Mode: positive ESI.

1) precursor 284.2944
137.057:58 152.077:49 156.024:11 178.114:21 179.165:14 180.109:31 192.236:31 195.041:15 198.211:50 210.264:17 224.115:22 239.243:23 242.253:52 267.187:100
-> Ion formula probably C18H38NO+. Much of the strong signal is not assigned to this ion. RT 32.8 min.

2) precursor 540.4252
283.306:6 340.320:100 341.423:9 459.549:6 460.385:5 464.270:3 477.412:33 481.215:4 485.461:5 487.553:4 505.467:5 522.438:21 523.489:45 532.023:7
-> Ion formula probably C31H58NO6+. RT 33.9 min.
Peak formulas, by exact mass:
  340.320 C21H42NO2+

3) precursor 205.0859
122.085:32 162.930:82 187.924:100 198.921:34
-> Ion formula probably C12H13O3+. May be an in-source fragment. RT 35.0 min.

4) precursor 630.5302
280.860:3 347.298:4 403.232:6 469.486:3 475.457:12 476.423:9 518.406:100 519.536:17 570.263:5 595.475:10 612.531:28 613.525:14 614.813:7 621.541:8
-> Candidate ion formulas, none certain: C36H72NO7+ (34% of fragment height). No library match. RT 32.8 min.

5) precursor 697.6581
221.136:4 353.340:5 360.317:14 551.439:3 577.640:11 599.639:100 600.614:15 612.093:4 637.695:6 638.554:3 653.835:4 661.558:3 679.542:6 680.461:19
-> Ion formula C44H86N2NaO2+; adduct and structure open. This ion alone may not settle the call. RT 36.7 min.

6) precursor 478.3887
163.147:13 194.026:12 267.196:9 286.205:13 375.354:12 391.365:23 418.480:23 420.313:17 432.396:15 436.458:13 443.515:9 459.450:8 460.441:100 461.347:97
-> Ion formula probably C29H52NO4+. RT 31.4 min.

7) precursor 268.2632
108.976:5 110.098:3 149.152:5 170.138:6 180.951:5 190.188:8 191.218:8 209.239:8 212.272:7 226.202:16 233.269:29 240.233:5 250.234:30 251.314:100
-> Ion formula probably C17H34NO+. Much of the strong signal is not assigned to this ion. RT 37.0 min.

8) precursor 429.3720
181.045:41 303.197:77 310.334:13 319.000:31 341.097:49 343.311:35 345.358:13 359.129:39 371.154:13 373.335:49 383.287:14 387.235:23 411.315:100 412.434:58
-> No formula scored well. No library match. RT 35.6 min.

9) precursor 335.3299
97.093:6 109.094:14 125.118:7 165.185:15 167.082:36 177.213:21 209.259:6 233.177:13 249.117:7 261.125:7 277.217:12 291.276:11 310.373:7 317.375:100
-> Ion formula C23H43O+; adduct and structure open. This scan alone may not settle the call. Much of the strong signal is not assigned to this ion. RT 35.2 min.

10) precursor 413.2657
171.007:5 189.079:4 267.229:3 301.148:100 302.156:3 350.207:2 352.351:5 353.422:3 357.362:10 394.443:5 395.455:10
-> Ion formula probably C24H38NaO4+. Much of the strong signal is not assigned to this ion. RT 32.0 min.

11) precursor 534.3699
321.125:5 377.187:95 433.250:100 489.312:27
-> Losses from the precursor: C2H7N to 489.312. Candidate ion formulas, none certain: C31H53NO4P+ (78% of fragment height). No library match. RT 30.9 min.

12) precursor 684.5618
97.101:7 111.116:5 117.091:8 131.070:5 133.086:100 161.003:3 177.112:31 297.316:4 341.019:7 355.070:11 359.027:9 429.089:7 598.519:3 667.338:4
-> [M+NH4]+ of C36H74O10; a weak lead is CCCCCCCCCCCCCCCCCCOCCOCCOCCOCCOCCOCCOCCOCCOCCO or something close to it. Likely class: Organooxygen compounds. RT 32.1 min.
Peak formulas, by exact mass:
  97.101 C7H13+
  111.116 C8H15+
  117.091 C6H13O2+
  131.070 C6H11O3+
  297.316 C20H41O+
Candidates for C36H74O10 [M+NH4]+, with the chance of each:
  61% CCCCCCCCCCCCCCCCCCOCCOCCOCCOCCOCCOCCOCCOCCOCCO
  39% not listed

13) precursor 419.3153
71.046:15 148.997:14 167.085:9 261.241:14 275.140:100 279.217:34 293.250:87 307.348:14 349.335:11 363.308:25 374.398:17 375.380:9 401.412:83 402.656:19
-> Ion formula probably C26H43O4+. Much of the strong signal is not assigned to this ion. RT 35.6 min.

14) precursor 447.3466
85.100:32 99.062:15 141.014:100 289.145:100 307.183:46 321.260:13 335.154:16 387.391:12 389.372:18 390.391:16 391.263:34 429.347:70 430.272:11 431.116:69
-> Ion formula probably C28H47O4+. Much of the strong signal is not assigned to this ion. RT 32.7 min.

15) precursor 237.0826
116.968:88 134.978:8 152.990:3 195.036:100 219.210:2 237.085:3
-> Probably not a sample metabolite as such: calcium adduct ion, CaC8H21O3S+. RT 30.2 min.

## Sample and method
Organism: Homo sapiens
MS platform: LTQ Orbitrap Velos
Study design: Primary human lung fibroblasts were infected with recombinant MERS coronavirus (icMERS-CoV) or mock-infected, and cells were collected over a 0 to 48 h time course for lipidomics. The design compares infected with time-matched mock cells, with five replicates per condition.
Time: 12 h
Method: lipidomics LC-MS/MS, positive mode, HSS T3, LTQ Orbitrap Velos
Treatment: icMERS-CoV infection
Material: primary lung fibroblasts
Dataset: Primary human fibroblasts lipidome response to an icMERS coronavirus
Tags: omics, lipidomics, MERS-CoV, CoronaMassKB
